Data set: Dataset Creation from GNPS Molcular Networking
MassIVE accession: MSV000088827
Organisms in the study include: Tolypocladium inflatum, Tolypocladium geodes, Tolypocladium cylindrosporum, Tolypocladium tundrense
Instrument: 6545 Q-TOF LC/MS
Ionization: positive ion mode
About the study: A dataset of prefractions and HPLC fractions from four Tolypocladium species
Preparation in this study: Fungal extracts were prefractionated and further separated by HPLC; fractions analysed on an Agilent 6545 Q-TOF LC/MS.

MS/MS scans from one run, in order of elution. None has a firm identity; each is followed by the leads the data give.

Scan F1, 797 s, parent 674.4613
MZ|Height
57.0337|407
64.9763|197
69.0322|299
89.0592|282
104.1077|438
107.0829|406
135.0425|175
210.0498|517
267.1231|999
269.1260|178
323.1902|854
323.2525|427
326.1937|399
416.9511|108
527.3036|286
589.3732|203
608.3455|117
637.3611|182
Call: Ion formula C39H64NO8+; adduct and structure open. This scan alone may not settle the call.

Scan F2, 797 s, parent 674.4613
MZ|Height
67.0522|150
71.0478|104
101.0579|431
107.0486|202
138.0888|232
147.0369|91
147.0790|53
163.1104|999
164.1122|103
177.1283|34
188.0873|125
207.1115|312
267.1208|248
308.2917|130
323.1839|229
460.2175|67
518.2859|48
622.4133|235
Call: Ion formula C39H64NO8+; adduct and structure open. This scan alone may not settle the call.

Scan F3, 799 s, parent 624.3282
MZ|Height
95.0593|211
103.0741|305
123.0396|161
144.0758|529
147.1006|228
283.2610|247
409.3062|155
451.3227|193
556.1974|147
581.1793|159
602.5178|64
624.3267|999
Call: Ion formula probably C37H47NNaO6+. Another ion of the same compound would help confirm this.

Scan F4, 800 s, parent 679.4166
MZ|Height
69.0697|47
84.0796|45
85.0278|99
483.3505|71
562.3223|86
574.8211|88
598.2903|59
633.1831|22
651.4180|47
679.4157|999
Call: Fragments with one fitting formula: 85.0278 C4H5O2+, 69.0697 C5H9+.

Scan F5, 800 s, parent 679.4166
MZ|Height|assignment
55.0538|164|C4H7+
59.0494|269|C3H7O+
81.0689|218|C6H9+
89.0616|42|
309.1829|72|
413.1279|38|
428.2594|44|
645.3585|59|
679.4134|999|precursor
Call: Ion formula probably C39H60NaO8+. Another ion of the same compound would help confirm this.

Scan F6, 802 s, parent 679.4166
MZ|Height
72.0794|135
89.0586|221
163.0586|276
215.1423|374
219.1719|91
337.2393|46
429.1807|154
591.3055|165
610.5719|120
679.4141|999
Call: Ion formula probably C39H60NaO8+. Another ion of the same compound would help confirm this.

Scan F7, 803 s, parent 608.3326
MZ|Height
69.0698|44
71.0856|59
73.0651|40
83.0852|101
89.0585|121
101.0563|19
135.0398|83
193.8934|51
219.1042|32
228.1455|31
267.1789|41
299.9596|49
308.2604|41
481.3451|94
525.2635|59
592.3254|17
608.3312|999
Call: Fragments with one fitting formula: 83.0852 C6H11+, 73.0651 C4H9O+, 71.0856 C5H11+, 69.0698 C5H9+.

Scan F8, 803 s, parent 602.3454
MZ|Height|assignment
155.1044|85|
198.1285|999|C14H16N+
250.1549|374|C15H22O3+•
266.1889|187|C19H24N+
280.2279|378|C17H30NO2+
360.2347|143|
384.4517|442|
388.2477|444|C23H34NO4+
398.2055|206|
449.1492|267|
467.2765|294|C29H39O5+
483.3041|67|
484.2759|221|C36H36O+•
494.2319|216|
584.3320|339|
586.3464|347|
594.4290|100|
602.3499|641|precursor
Call: Ion formula probably C37H48NO6+. This scan alone may not settle the call.
Possible structures for C37H47NO6 [M+H]+ (probability): 6% Janthitrem A, C=C(C)C1OC2CCC3(C)C4(C)c5[nH]c6cc7c(cc6c5CC4CCC3(O)C23OC3C1O)C(O)C1C7=CC(C)(C)OC1(C)C; 6% CC(C)=CCc1cccc2[nH]c3c(c12)CC1CCC2(O)C45OC4C4OC(C6OC6(C)C)OC(C)(C)C4OC5=CCC2(C)C31C; 3% CC(C)=CCc1ccc2c3c([nH]c2c1)C1(C)C(CCC2(O)C45OC4C4OC(C6OC6(C)C)OC(C)(C)C4OC5=CCC12C)C3; 85% not listed
